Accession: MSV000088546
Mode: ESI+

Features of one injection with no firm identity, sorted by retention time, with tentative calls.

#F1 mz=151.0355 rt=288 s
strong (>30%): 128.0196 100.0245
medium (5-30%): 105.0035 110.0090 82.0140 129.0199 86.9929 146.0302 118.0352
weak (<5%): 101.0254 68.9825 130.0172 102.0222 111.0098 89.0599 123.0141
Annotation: Likely magnesium adduct ion: MgC5H7N2O2+. (p = 0.79)

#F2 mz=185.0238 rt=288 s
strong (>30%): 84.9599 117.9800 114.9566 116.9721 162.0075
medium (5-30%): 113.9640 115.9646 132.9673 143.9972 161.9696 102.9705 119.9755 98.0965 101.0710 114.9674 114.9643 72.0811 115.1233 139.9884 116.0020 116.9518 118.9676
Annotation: Reads as inorganic or metal-containing ion. This scan alone may not settle the call. (p = 0.78)

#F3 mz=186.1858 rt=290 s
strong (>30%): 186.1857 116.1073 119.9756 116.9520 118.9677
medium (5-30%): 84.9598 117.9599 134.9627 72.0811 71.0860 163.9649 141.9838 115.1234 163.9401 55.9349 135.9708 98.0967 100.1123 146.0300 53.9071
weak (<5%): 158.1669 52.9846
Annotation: C11H24NO+; most likely C11H23NO as [M+H]+. No structure assigned.
